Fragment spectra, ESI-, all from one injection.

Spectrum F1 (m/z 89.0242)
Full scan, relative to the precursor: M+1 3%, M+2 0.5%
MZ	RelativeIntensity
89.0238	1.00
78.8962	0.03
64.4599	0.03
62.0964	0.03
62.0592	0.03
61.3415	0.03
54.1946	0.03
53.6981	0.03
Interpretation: The ion is C3H5O3-. This scan alone may not settle the call. Retention time: 6.4 min. Energy setting: 35.

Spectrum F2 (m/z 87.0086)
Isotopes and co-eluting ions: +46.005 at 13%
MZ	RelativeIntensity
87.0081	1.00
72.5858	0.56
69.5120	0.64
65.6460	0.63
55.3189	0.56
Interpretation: The ion is C3H3O3-. Possibly formed in the source. Much of the strong signal is not assigned to this ion. Retention time: 6.4 min. Energy setting: 35.

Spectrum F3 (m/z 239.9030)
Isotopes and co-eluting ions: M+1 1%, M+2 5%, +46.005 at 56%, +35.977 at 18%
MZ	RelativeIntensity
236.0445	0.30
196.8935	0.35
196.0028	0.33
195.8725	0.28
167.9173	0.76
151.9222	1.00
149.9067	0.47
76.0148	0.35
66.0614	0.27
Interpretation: Likely inorganic or metal-containing ion. Retention time: 6.3 min. Energy setting: 35.

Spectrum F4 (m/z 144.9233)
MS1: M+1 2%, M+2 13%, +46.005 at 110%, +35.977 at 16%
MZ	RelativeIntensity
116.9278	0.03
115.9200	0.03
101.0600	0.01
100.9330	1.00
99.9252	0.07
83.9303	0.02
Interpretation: Likely inorganic or metal-containing ion. Retention time: 6.5 min. Energy setting: 35.

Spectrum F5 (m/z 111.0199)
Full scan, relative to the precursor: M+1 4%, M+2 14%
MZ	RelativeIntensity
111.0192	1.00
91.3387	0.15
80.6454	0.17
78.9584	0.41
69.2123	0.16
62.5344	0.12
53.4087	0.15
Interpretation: Ion formula probably C4H3N2O2-. This scan alone may not settle the call. Retention time: 6.3 min. Energy setting: 35.

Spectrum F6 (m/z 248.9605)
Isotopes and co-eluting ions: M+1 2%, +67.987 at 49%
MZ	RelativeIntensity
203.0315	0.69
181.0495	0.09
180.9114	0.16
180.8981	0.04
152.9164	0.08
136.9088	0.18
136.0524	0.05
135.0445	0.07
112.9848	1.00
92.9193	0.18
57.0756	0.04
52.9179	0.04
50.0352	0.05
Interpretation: Likely inorganic or metal-containing ion. This scan alone may not settle the call. Retention time: 6.3 min. Energy setting: 35.

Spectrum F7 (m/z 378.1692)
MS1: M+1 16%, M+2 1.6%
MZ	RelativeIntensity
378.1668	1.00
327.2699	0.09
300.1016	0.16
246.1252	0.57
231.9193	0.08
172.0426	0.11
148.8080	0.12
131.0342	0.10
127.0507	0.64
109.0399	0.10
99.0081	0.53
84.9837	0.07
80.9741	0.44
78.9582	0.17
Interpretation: Precursor loses C5H8O4 to 246.1252. Retention time: 6.4 min. Energy setting: 35.

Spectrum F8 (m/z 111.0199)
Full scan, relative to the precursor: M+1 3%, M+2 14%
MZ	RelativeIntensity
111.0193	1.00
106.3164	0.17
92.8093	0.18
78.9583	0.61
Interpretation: Ion formula probably C4H3N2O2-. This scan alone may not settle the call. Retention time: 6.5 min. Energy setting: 35.

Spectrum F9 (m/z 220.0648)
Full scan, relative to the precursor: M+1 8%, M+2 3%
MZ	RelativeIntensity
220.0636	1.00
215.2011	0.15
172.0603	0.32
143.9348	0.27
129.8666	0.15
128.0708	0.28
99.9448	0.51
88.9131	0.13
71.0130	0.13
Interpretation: The ion is C8H14NO4S-. This scan alone may not settle the call. Retention time: 6.4 min. Energy setting: 35.

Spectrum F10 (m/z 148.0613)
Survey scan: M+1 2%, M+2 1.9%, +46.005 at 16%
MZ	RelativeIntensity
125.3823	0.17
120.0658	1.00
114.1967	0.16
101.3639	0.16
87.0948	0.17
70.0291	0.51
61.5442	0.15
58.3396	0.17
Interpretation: Ion formula probably C5H10NO4-. Retention time: 6.5 min. Energy setting: 35.
Assigned peaks: m/z 70.0291 C3H4NO- (C2H6O3 lost); m/z 120.0658 C4H10NO3- (CO lost)

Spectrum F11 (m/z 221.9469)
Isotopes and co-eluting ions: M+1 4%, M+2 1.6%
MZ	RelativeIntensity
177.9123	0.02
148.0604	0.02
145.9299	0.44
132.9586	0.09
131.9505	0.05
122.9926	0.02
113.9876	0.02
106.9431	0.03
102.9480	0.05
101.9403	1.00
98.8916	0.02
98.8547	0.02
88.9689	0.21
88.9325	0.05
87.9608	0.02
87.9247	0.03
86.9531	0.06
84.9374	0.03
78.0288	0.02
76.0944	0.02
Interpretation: Likely inorganic or metal-containing ion. Retention time: 6.5 min. Energy setting: 35.

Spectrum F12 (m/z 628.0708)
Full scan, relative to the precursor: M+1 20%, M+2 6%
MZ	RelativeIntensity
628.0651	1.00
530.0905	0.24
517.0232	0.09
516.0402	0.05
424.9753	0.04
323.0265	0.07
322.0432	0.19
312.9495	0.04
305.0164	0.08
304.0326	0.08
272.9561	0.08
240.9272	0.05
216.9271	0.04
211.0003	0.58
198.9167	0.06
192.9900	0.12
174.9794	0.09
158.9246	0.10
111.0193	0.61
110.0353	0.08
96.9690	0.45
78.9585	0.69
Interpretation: Likely formula C18H25N5O16P2 ([M-H]-, ion C18H24N5O16P2-). Likely class: Pyrimidine nucleotides. Retention time: 6.5 min. Energy setting: 35.
Assigned peaks: m/z 78.9585 O3P-; m/z 96.9690 H2O4P-; m/z 110.0353 C4H4N3O-; m/z 111.0193 C4H3N2O2-; m/z 174.9794 C5H4O5P-; m/z 211.0003 C5H8O7P-; m/z 304.0326 C9H11N3O7P-; m/z 305.0164 C9H10N2O8P-; m/z 323.0265 C9H12N2O9P-; m/z 516.0402 C14H20N3O14P2- (C4H4N2O2 lost); m/z 530.0905 C18H21N5O12P- (H3PO4 lost); m/z 628.0651 C18H24N5O16P2- precursor
Possible structures for C18H25N5O16P2 [M-H]- (probability): Nc1ccn(C2OC(COP(=O)(O)O)C(OP(=O)(O)OCC3OC(n4ccc(=O)[nH]c4=O)C(O)C3O)C2O)c(=O)n1 (0.27); Nc1ccn(C2OC(COP(=O)(O)OC3C(COP(=O)(O)O)OC(n4ccc(=O)[nH]c4=O)C3O)C(O)C2O)c(=O)n1 (0.19); none of these (0.54)

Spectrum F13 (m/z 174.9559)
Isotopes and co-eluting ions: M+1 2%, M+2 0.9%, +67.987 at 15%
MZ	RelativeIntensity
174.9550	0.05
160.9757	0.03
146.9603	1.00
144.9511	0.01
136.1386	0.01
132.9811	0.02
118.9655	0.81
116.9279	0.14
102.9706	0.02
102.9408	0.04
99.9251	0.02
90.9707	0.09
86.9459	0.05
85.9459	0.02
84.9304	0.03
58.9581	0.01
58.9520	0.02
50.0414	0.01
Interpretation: Probably not a sample metabolite as such: calcium adduct ion, CaC3H3O6-. Retention time: 6.4 min. Energy setting: 35.

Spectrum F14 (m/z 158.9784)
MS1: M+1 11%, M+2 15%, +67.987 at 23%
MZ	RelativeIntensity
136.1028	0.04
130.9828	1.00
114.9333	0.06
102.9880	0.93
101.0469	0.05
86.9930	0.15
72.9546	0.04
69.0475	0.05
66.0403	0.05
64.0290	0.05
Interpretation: Probably not a sample metabolite as such: magnesium adduct ion, MgC3H3O6-. Retention time: 6.5 min. Energy setting: 35.

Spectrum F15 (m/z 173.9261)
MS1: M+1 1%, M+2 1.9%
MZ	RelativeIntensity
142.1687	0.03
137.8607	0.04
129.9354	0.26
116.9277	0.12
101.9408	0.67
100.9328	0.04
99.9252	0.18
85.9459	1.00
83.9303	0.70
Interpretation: Likely inorganic or metal-containing ion. Retention time: 6.6 min. Energy setting: 35.

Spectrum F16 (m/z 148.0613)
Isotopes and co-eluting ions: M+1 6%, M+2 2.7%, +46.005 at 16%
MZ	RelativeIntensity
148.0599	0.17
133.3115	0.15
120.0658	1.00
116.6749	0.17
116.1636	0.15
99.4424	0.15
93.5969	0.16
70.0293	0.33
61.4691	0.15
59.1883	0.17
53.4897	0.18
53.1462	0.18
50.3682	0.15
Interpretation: Ion formula probably C5H10NO4-. Much of the strong signal is not assigned to this ion. Retention time: 6.3 min. Energy setting: 35.

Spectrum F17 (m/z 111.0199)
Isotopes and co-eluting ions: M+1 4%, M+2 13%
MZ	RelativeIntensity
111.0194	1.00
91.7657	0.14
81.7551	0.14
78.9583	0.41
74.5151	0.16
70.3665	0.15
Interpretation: Ion formula probably C4H3N2O2-. This scan alone may not settle the call. Retention time: 6.4 min. Energy setting: 35.

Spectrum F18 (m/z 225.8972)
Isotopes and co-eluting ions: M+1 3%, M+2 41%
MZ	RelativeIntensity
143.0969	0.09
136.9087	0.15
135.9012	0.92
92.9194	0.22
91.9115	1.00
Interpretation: Likely inorganic or metal-containing ion. Retention time: 6.4 min. Energy setting: 35.

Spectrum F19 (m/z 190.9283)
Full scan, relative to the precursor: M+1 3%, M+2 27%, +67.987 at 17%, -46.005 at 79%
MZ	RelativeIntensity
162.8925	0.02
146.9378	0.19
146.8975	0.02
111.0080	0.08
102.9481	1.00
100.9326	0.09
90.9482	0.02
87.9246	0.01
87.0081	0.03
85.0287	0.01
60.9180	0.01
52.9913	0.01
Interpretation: Likely inorganic or metal-containing ion. Retention time: 6.6 min. Energy setting: 35.

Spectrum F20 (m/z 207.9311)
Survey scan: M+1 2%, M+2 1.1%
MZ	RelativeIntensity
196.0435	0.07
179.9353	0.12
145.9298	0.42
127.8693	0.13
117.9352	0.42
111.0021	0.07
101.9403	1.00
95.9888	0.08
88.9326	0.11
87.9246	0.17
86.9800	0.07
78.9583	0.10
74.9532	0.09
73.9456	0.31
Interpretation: Likely inorganic or metal-containing ion. Retention time: 6.5 min. Energy setting: 35.

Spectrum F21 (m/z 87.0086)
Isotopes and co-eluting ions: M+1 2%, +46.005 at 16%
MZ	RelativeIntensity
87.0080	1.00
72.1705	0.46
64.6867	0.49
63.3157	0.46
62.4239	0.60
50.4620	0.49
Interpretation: Ion formula probably C3H3O3-. Possibly formed in the source. Much of the strong signal is not assigned to this ion. Retention time: 6.3 min. Energy setting: 35.

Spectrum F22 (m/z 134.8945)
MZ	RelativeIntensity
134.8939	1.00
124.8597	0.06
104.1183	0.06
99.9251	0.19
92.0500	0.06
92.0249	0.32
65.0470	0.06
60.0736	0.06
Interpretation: Likely inorganic or metal-containing ion. This scan alone may not settle the call. The spectrum may be mixed. Retention time: 6.4 min. Energy setting: 35.

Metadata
Organism: Homo sapiens
MS platform: Thermo Fusion Tribrid Orbitrap
This injection: treatment: before FMT-AID; material: colon biopsy; clinical group: ulcerative colitis; chromatography: Reversed phase; ACQUITY UPLC CSH C18 (100 x 1 mm, 1.7 um); factor: Pre-FMT; sample source: Biopsy
Data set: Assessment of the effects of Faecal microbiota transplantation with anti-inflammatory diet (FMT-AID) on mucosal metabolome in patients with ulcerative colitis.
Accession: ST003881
